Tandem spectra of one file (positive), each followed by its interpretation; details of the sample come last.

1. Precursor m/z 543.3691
121.1015 56 C9H13+
127.0756 30 C7H11O2+
187.1487 35 C14H19+
189.1640 40 C14H21+
191.1790 36 C14H23+
231.1747 40 C16H23O+
283.2420 100 C21H31+
421.3479 34 C30H45O+ (C3H6O5 lost)
439.3576 47 C30H47O2+ (C3H4O4 lost)
543.3669 25 C33H51O6+ precursor
ID: Best ion formula, uncertain: C33H51O6+. A better scan would help confirm this. It comes off at 397 s.

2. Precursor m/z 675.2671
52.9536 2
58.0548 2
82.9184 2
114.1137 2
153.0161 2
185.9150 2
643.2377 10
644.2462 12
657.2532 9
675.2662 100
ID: Tentative formulas, best first: C34H43O14+, score 0.52. Top candidate: [M+H]+ of C34H42O14. Under C34H43O14+: fragment formulas: 657.2532 C34H41O13+, 643.2377 C33H39O13+. It comes off at 398 s.

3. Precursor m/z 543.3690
121.1015 48 C9H13+
127.0756 28 C7H11O2+
187.1478 28 C14H19+
189.1636 38 C14H21+
191.1797 31 C14H23+
231.1748 36 C16H23O+
283.2423 100 C21H31+
421.3468 31 C30H45O+ (C3H6O5 lost)
439.3574 43 C30H47O2+ (C3H4O4 lost)
543.3651 28 C33H51O6+ precursor
ID: Best ion formula, uncertain: C33H51O6+. A better scan would help confirm this. It comes off at 398 s.

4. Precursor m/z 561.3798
95.0862 22 C7H11+
121.1014 32 C9H13+
187.1481 19 C14H19+
191.1796 19 C14H23+
231.1743 26 C16H23O+
283.2424 100 C21H31+
334.6967 21
421.3469 28 C30H45O+ (C3H8O6 lost)
439.3573 65 C30H47O2+ (C3H6O5 lost)
543.3673 31 C33H51O6+ (H2O lost)
ID: Likely formula C33H52O7 ([M+H]+, ion C33H53O7+). It comes off at 398 s.

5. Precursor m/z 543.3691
109.1017 21 C8H13+
121.1014 69 C9H13+
127.0752 23 C7H11O2+
187.1486 30 C14H19+
189.1636 41 C14H21+
191.1799 44 C14H23+
231.1744 32 C16H23O+
283.2422 100 C21H31+
421.3475 31 C30H45O+ (C3H6O5 lost)
439.3572 45 C30H47O2+ (C3H4O4 lost)
ID: Best ion formula, uncertain: C33H51O6+. A better scan would help confirm this. It comes off at 399 s.

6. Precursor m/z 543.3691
95.0860 25 C7H11+
121.1012 51 C9H13+
127.0754 31 C7H11O2+
187.1475 32 C14H19+
189.1638 43 C14H21+
191.1796 34 C14H23+
231.1743 33 C16H23O+
283.2416 100 C21H31+
421.3478 29 C30H45O+ (C3H6O5 lost)
439.3564 32 C30H47O2+ (C3H4O4 lost)
ID: Best ion formula, uncertain: C33H51O6+. A better scan would help confirm this. It comes off at 399 s.

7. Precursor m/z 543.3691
121.1014 66 C9H13+
127.0757 34 C7H11O2+
187.1479 31 C14H19+
189.1634 41 C14H21+
191.1794 42 C14H23+
231.1739 39 C16H23O+
283.2421 100 C21H31+
421.3459 41 C30H45O+ (C3H6O5 lost)
439.3564 46 C30H47O2+ (C3H4O4 lost)
543.3680 24 C33H51O6+ precursor
ID: Best ion formula, uncertain: C33H51O6+. A better scan would help confirm this. It comes off at 400 s.

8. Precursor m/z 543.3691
109.1015 24 C8H13+
121.1015 56 C9H13+
127.0754 32 C7H11O2+
187.1481 35 C14H19+
189.1635 47 C14H21+
191.1796 44 C14H23+
231.1742 43 C16H23O+
283.2419 100 C21H31+
421.3481 35 C30H45O+ (C3H6O5 lost)
439.3566 41 C30H47O2+ (C3H4O4 lost)
ID: Best ion formula, uncertain: C33H51O6+. A better scan would help confirm this. It comes off at 401 s.

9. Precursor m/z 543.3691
95.0861 23 C7H11+
121.1014 67 C9H13+
127.0753 31 C7H11O2+
187.1490 31 C14H19+
189.1641 41 C14H21+
191.1797 37 C14H23+
231.1740 39 C16H23O+
283.2420 100 C21H31+
421.3439 30
439.3581 42 C30H47O2+ (C3H4O4 lost)
ID: Best ion formula, uncertain: C33H51O6+. A better scan would help confirm this. It comes off at 401 s.

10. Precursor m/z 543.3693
95.0862 27 C7H11+
121.1016 62 C9H13+
127.0757 27 C7H11O2+
189.1637 41 C14H21+
191.1797 31 C14H23+
231.1745 38 C16H23O+
283.2420 100 C21H31+
421.3453 36 C30H45O+ (C3H6O5 lost)
439.3574 35 C30H47O2+ (C3H4O4 lost)
543.3683 28 C33H51O6+ precursor
ID: Best ion formula, uncertain: C33H51O6+. A better scan would help confirm this. It comes off at 402 s.

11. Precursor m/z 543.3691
121.1013 51 C9H13+
127.0758 21 C7H11O2+
187.1480 31 C14H19+
189.1639 48 C14H21+
191.1794 38 C14H23+
231.1745 38 C16H23O+
283.2421 100 C21H31+
421.3444 27
439.3581 43 C30H47O2+ (C3H4O4 lost)
543.3685 21 C33H51O6+ precursor
ID: Best ion formula, uncertain: C33H51O6+. A better scan would help confirm this. It comes off at 403 s.

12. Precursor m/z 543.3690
121.1013 55 C9H13+
127.0754 23 C7H11O2+
187.1484 43 C14H19+
189.1637 45 C14H21+
191.1793 32 C14H23+
231.1749 38 C16H23O+
283.2419 100 C21H31+
421.3462 39 C30H45O+ (C3H6O5 lost)
439.3579 38 C30H47O2+ (C3H4O4 lost)
543.3700 25 C33H51O6+ precursor
ID: Best ion formula, uncertain: C33H51O6+. A better scan would help confirm this. It comes off at 403 s.

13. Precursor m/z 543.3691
121.1014 70 C9H13+
127.0756 28 C7H11O2+
187.1482 33 C14H19+
189.1637 41 C14H21+
191.1792 46 C14H23+
231.1747 35 C16H23O+
283.2417 100 C21H31+
334.6693 28
421.3476 43 C30H45O+ (C3H6O5 lost)
439.3588 38 C30H47O2+ (C3H4O4 lost)
ID: Best ion formula, uncertain: C33H51O6+. A better scan would help confirm this. It comes off at 404 s.

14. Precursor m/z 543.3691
121.1015 69 C9H13+
127.0759 28 C7H11O2+
187.1483 25 C14H19+
189.1637 38 C14H21+
191.1790 34 C14H23+
231.1744 45 C16H23O+
283.2423 100 C21H31+
421.3487 40 C30H45O+ (C3H6O5 lost)
439.3549 41
543.3669 28 C33H51O6+ precursor
ID: Best ion formula, uncertain: C33H51O6+. A better scan would help confirm this. It comes off at 405 s.

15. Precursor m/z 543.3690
95.0859 24 C7H11+
121.1014 62 C9H13+
127.0754 28 C7H11O2+
187.1482 34 C14H19+
189.1643 37 C14H21+
191.1797 28 C14H23+
231.1745 35 C16H23O+
283.2424 100 C21H31+
421.3460 39 C30H45O+ (C3H6O5 lost)
439.3569 36 C30H47O2+ (C3H4O4 lost)
ID: Best ion formula, uncertain: C33H51O6+. This ion alone may not settle the call. It comes off at 406 s.

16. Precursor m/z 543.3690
95.0861 30 C7H11+
121.1013 68 C9H13+
127.0756 34 C7H11O2+
187.1485 41 C14H19+
189.1641 56 C14H21+
191.1797 36 C14H23+
231.1746 45 C16H23O+
283.2416 100 C21H31+
421.3462 35 C30H45O+ (C3H6O5 lost)
439.3580 40 C30H47O2+ (C3H4O4 lost)
ID: Best ion formula, uncertain: C33H51O6+. This ion alone may not settle the call. It comes off at 407 s.

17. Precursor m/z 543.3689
109.1014 21 C8H13+
121.1015 59 C9H13+
127.0755 31 C7H11O2+
187.1478 30 C14H19+
189.1639 39 C14H21+
191.1792 41 C14H23+
231.1736 36 C16H23O+
283.2422 100 C21H31+
421.3478 23 C30H45O+ (C3H6O5 lost)
439.3568 33 C30H47O2+ (C3H4O4 lost)
ID: Best ion formula, uncertain: C33H51O6+. This ion alone may not settle the call. It comes off at 408 s.

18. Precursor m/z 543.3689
95.0861 24 C7H11+
121.1015 62 C9H13+
127.0754 29 C7H11O2+
187.1479 33 C14H19+
189.1633 38 C14H21+
191.1795 29 C14H23+
231.1743 34 C16H23O+
283.2419 100 C21H31+
421.3449 34 C30H45O+ (C3H6O5 lost)
439.3588 37 C30H47O2+ (C3H4O4 lost)
ID: Best ion formula, uncertain: C33H51O6+. This ion alone may not settle the call. It comes off at 409 s.

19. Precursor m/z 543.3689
95.0859 21 C7H11+
121.1015 54 C9H13+
127.0754 28 C7H11O2+
187.1481 26 C14H19+
189.1637 40 C14H21+
191.1793 29 C14H23+
231.1747 37 C16H23O+
283.2419 100 C21H31+
421.3473 35 C30H45O+ (C3H6O5 lost)
439.3586 38 C30H47O2+ (C3H4O4 lost)
ID: Best ion formula, uncertain: C33H51O6+. This ion alone may not settle the call. It comes off at 409 s.

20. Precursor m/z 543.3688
95.0861 25 C7H11+
121.1016 66 C9H13+
127.0756 29 C7H11O2+
187.1483 36 C14H19+
189.1634 50 C14H21+
191.1794 42 C14H23+
231.1742 49 C16H23O+
283.2425 100 C21H31+
421.3484 36 C30H45O+ (C3H6O5 lost)
439.3567 39 C30H47O2+ (C3H4O4 lost)
ID: Best ion formula, uncertain: C33H51O6+. This ion alone may not settle the call. It comes off at 410 s.

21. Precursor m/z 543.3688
121.1013 54 C9H13+
173.1328 22 C13H17+
187.1485 26 C14H19+
189.1635 39 C14H21+
191.1798 42 C14H23+
231.1758 40 C16H23O+
283.2422 100 C21H31+
421.3456 40 C30H45O+ (C3H6O5 lost)
439.3577 43 C30H47O2+ (C3H4O4 lost)
543.3638 27 C33H51O6+ precursor
ID: Best ion formula, uncertain: C33H51O6+. This ion alone may not settle the call. It comes off at 411 s.

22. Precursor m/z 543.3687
95.0861 25 C7H11+
109.1013 25 C8H13+
121.1014 62 C9H13+
127.0754 28 C7H11O2+
189.1639 45 C14H21+
191.1794 38 C14H23+
231.1738 42 C16H23O+
283.2419 100 C21H31+
421.3476 31 C30H45O+ (C3H6O5 lost)
439.3555 37 C30H47O2+ (C3H4O4 lost)
ID: Best ion formula, uncertain: C33H51O6+. This ion alone may not settle the call. It comes off at 412 s.

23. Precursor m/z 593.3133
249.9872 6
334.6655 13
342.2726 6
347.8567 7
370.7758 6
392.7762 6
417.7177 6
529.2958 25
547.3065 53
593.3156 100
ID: Mass differences fit CH2O2 to 547.3065, CH2O2 + H2O to 529.2958. It comes off at 415 s.

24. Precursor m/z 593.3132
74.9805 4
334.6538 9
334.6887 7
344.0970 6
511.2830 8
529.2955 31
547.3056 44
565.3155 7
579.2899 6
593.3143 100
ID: Tentative formulas, best first: C35H45O8+, score 0.20. It comes off at 415 s.

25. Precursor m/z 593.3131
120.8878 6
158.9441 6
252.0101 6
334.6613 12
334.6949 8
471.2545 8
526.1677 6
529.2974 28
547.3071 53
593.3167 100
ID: Mass differences fit CH2O2 to 547.3071, CH2O2 + H2O to 529.2974. Tentative formulas, best first: C31H46N4NaO4S+, score 0.09. It comes off at 417 s.

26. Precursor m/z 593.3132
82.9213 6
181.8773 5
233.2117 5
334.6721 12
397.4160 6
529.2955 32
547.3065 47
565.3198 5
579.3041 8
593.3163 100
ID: Mass differences fit CO to 565.3198, CH2O2 to 547.3065, CH2O2 + H2O to 529.2955. Tentative formulas, best first: C23H49N2O15+, score 0.21. It comes off at 418 s.

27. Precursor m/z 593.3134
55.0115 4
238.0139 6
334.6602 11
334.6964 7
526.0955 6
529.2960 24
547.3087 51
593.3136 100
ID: Mass differences fit CH2O2 to 547.3087, CH2O2 + H2O to 529.2960. Tentative formulas, best first: C23H49N2O15+, score 0.14. It comes off at 419 s.

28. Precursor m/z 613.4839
81.0708 14 C6H9+
95.0860 19 C7H11+
109.1015 15 C8H13+
123.1173 14 C9H15+
159.1173 14 C12H15+
261.2213 21 C18H29O+
334.7108 26
335.2582 23 C21H35O3+
595.4713 17 C39H63O4+ (H2O lost)
613.4827 100 C39H65O5+ precursor
ID: Ion formula C39H65O5+; adduct and structure open. Likely class: Glycerolipids. It comes off at 435 s.

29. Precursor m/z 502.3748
71.0863 22 C5H11+
89.0603 100
121.0648 34 C8H9O+
133.0861 80
165.0910 45 C10H13O2+
177.1120 17
247.2055 24 C17H27O+
291.2318 39
359.2066 56 C18H31O7+ (C9H21N lost)
485.3465 31 C27H49O7+ (NH3 lost)
ID: [M+NH4]+ of C27H48O7; a weak lead is CCCCCCCCCc1ccc(OCCOCCOCCOCCOCCOCCO)cc1 or something close to it. It comes off at 440 s.
Candidates for C27H48O7 [M+NH4]+, with the chance of each: 21% CCCCCCC(C)(C)c1ccc(OCCOCCOCCOCCOCCOCCO)cc1; 14% CCCCCCCCCc1ccc(OCCOCCOCCOCCOCCOCCO)cc1; 65% other

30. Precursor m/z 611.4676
161.1327 9 C12H17+
241.1957 9 C18H25+
259.2061 17 C18H27O+
333.2430 13 C21H33O3+
335.2586 17 C21H35O3+
356.0706 8
433.2541 9
493.2740 18
593.4571 12 C39H61O4+ (H2O lost)
611.4683 100 C39H63O5+ precursor
ID: Ion formula C39H63O5+; adduct and structure open. It comes off at 441 s.

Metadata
Organism: Betula populifolia
Acquired on: Orbitrap Fusion
Study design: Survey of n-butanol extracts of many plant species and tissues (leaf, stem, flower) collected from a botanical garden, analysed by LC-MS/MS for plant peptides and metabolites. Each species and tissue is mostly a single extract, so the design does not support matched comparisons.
Material: stem
Setting: botanical garden, adult live plants
Study: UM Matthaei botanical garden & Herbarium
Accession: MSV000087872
